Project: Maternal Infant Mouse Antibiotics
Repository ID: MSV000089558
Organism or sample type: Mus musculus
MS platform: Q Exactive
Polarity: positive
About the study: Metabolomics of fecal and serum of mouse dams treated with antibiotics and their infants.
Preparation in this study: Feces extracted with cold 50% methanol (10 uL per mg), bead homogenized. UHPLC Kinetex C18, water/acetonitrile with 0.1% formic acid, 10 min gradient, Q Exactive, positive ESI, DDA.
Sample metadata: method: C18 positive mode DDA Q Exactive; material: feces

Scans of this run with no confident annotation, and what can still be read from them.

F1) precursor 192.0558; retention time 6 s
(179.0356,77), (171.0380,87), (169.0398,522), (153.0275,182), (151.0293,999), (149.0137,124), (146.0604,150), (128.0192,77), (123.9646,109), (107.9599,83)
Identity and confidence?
No annotation.

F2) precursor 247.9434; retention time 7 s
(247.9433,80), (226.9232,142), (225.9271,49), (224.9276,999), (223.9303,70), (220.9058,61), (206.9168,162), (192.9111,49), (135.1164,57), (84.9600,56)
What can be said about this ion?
Reads as inorganic or metal-containing ion.

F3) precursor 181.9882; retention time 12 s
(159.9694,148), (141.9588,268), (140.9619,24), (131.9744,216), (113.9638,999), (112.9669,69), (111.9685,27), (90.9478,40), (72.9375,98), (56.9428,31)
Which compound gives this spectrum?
Reads as inorganic or metal-containing ion.

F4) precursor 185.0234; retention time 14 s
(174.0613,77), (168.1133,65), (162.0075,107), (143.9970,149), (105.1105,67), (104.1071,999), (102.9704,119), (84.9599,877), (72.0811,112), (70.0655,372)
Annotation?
Unknown.

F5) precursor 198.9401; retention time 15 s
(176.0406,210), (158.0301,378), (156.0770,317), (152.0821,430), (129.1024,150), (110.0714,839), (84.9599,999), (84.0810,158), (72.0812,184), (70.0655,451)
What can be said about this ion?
No confident match or formula.

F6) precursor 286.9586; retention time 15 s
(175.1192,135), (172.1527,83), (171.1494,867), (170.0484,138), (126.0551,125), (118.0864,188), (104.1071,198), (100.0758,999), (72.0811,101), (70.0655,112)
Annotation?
Small ions: 72.0811 C4H10N+, 70.0655 C4H8N+.

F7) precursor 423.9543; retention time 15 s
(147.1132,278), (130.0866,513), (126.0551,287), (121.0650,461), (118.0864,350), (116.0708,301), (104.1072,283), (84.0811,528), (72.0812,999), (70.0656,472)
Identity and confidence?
Small ions: 147.1132 C6H15N2O2+, 130.0866 C6H12NO2+, 126.0551 C6H8NO2+, 121.0650 C8H9O+, 118.0864 C5H12NO2+, 116.0708 C5H10NO2+, 104.1072 C5H14NO+, 84.0811 C5H10N+, 72.0812 C4H10N+, 70.0656 C4H8N+.

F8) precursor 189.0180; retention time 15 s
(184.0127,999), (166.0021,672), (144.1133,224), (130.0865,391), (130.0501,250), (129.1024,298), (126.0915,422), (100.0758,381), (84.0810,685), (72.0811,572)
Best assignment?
Unknown.

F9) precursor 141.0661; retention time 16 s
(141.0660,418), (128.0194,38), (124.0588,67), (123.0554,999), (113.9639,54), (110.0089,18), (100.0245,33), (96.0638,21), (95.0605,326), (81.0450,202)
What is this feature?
Tentatively imidazole propionate, O=C(O)CCc1c[nH]cn1 (C6H8N2O2, [M+H]+). Class: Azoles.
Candidates for C6H8N2O2 [M+H]+, with the chance of each: imidazole propionate, O=C(O)CCc1c[nH]cn1: 0.52 | 2-(1,2-dihydropyrazin-2-yl)acetic acid, O=C(O)CC1C=NC=CN1: 0.05 | something else: 0.43
Peak formulas, by exact mass: 81.0450 C4H5N2+ loss of C2H4O2 | 95.0605 C5H7N2+ loss of CH2O2 | 123.0554 C6H7N2O+ loss of H2O | 141.0660 C6H9N2O2+ precursor

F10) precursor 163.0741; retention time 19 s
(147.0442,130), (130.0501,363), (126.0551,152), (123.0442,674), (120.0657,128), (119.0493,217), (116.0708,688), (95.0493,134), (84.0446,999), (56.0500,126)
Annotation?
Small ions: 123.0442 C7H7O2+, 95.0493 C6H7O+, 56.0500 C3H6N+.

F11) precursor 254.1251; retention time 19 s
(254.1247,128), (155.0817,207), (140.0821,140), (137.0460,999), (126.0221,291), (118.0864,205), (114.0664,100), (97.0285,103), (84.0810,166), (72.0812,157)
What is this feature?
Best ion formula, uncertain: C10H16N5O3+.
Candidates for C10H12N4O3 [M+NH4]+, with the chance of each: Didanosine, O=c1nc[nH]c2c1ncn2C1CCC(CO)O1: 0.30 | something else: 0.70
Peak formulas, by exact mass: 72.0812 C4H10N+ loss of C6H6N4O3 | 84.0810 C5H10N+ loss of C5H6N4O3 | 97.0285 C5H5O2+ loss of C5H11N5O | 114.0664 C4H8N3O+ loss of C6H8N2O2 | 118.0864 C5H12NO2+ loss of C5H4N4O | 137.0460 C5H5N4O+ loss of C5H11NO2 | 140.0821 C6H10N3O+ loss of C4H6N2O2 | 155.0817 C7H11N2O2+ loss of C3H5N3O | 254.1247 C10H16N5O3+ precursor

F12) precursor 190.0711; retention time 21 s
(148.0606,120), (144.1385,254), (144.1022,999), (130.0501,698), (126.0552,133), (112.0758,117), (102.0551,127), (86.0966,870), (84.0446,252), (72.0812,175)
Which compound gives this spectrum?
Composition C7H12NO5+; not identified further. Class: Carboxylic acids and derivatives.
Peak formulas, by exact mass: 72.0812 C4H10N+ loss of C3H2O5 | 84.0446 C4H6NO+ loss of C3H6O4 | 102.0551 C4H8NO2+ loss of C3H4O3 | 112.0758 C6H10NO+ loss of CH2O4 | 126.0552 C6H8NO2+ loss of CH2O2 + H2O | 130.0501 C5H8NO3+ loss of C2H4O2 | 148.0606 C5H10NO4+ loss of C2H2O

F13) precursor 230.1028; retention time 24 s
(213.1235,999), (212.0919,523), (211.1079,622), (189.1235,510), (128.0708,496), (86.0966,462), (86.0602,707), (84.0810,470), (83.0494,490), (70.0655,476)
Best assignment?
Best ion formula, uncertain: C10H16NO5+.
Peak formulas, by exact mass: 70.0655 C4H8N+ loss of C6H8O5 | 83.0494 C5H7O+ loss of C5H9NO4 | 84.0810 C5H10N+ loss of C5H6O5 | 86.0602 C4H8NO+ loss of C6H8O4 | 86.0966 C5H12N+ loss of C5H4O5 | 128.0708 C6H10NO2+ loss of C4H6O3 | 212.0919 C10H14NO4+ loss of H2O

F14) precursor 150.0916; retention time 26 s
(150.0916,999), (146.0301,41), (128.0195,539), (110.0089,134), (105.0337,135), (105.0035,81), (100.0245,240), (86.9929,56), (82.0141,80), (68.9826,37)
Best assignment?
Best ion formula, uncertain: C9H12NO+. This scan alone may not settle the call.

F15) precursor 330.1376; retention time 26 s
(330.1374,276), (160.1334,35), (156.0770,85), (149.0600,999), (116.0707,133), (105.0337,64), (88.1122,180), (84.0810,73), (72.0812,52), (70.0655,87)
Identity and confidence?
Small ions: 156.0770 C6H10N3O2+, 116.0707 C5H10NO2+, 88.1122 C5H14N+, 84.0810 C5H10N+, 72.0812 C4H10N+, 70.0655 C4H8N+. Formula candidates: C15H24NO5S+ (score 0.29, explains 82%).
